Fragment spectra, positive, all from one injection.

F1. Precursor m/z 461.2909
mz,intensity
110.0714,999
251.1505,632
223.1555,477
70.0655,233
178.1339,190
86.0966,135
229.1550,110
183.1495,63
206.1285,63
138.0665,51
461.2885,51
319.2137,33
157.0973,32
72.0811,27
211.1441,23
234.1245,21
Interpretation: Low-mass fragments fit 138.0665 C6H8N3O+, 110.0714 C5H8N3+, 86.0966 C5H12N+, 70.0655 C4H8N+. No confident formula. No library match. RT = 0.7 min

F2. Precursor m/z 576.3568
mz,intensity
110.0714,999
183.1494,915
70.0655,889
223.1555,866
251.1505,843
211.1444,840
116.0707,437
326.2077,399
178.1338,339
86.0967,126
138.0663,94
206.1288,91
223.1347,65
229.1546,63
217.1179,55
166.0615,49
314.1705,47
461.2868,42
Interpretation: Low-mass fragments fit 138.0663 C6H8N3O+, 116.0707 C5H10NO2+, 110.0714 C5H8N3+, 86.0967 C5H12N+, 70.0655 C4H8N+. No confident formula. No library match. RT = 0.7 min

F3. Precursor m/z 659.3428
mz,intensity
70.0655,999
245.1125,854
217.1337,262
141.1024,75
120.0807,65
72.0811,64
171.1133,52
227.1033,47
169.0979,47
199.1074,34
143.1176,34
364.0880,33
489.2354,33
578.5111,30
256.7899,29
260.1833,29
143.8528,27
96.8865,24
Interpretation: Likely CC(NC(=O)C(N)C(C)C)C(=O)N1CCCC1C(=O)NC(Cc1ccccc1)C(=O)N1CCCC1C(=O)NC(CCC(=O)O)C(=O)O or a close isomer (C32H46N6O9, [M+H]+). Likely class: Carboxylic acids and derivatives. Estimated probability 0.73. RT = 0.7 min.
Structure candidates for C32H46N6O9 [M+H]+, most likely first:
CC(NC(=O)C(N)C(C)C)C(=O)N1CCCC1C(=O)NC(Cc1ccccc1)C(=O)N1CCCC1C(=O)NC(CCC(=O)O)C(=O)O, p=0.73
none of these, p=0.27
Peaks:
217.1337 C13H17N2O+
171.1133 C8H15N2O2+
169.0979 C8H13N2O2+
141.1024 C7H13N2O+
120.0807 C8H10N+
72.0811 C4H10N+
70.0655 C4H8N+

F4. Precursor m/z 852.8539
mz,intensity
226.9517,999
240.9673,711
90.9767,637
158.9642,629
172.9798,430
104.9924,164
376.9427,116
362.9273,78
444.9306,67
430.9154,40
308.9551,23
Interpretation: Reads as salt cluster ion (C13H14O24Na13+). Estimated probability 0.70. RT = 1.1 min

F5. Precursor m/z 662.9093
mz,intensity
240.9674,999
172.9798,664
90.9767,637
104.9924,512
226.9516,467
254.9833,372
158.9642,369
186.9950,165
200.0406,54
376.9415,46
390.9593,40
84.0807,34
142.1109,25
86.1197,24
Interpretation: Likely inorganic or metal-containing ion. Estimated probability 0.65. RT = 1.1 min

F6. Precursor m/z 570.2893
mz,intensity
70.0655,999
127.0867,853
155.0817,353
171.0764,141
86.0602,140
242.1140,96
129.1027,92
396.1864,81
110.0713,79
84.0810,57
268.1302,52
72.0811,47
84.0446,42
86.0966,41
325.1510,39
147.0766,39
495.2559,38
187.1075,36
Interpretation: Ion formula probably C24H40N7O9+. Estimated probability 0.55. RT = 1.6 min.
Peaks:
242.1140 C10H16N3O4+
171.0764 C7H11N2O3+
155.0817 C7H11N2O2+
129.1027 C6H13N2O+
127.0867 C6H11N2O+
110.0713 C5H8N3+
86.0966 C5H12N+
86.0602 C4H8NO+
84.0810 C5H10N+
84.0446 C4H6NO+
72.0811 C4H10N+
70.0655 C4H8N+

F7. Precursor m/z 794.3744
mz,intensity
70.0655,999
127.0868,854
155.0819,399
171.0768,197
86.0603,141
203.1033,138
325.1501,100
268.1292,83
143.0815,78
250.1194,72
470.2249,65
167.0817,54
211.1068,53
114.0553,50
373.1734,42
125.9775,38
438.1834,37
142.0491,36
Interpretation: Low-mass fragments fit 171.0768 C7H11N2O3+, 167.0817 C8H11N2O2+, 155.0819 C7H11N2O2+, 143.0815 C6H11N2O2+, 127.0868 C6H11N2O+, 114.0553 C5H8NO2+, 86.0603 C4H8NO+, 70.0655 C4H8N+. No confident formula. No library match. RT = 1.7 min

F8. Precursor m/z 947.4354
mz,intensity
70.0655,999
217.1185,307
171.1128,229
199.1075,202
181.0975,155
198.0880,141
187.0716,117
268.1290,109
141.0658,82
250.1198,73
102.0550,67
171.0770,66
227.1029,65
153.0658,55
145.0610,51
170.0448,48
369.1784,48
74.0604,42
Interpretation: Ion formula probably C38H63N10O18+. Estimated probability 0.78. RT = 1.8 min.
Peaks:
268.1290 C12H18N3O4+
227.1029 C10H15N2O4+
217.1185 C9H17N2O4+
199.1075 C9H15N2O3+
198.0880 C8H12N3O3+
187.0716 C7H11N2O4+
181.0975 C9H13N2O2+
171.1128 C8H15N2O2+
171.0770 C7H11N2O3+
170.0448 C7H8NO4+
153.0658 C7H9N2O2+
145.0610 C5H9N2O3+
141.0658 C6H9N2O2+
102.0550 C4H8NO2+
74.0604 C3H8NO+
70.0655 C4H8N+

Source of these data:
Mass spectrometer: Q Exactive
Run type: medium control
Treatment: no food extract (control)
Method: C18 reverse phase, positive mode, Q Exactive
Time: 72 h
Extract: C18 SPE, methanol-water (1:1)
Medium: PSB
Project: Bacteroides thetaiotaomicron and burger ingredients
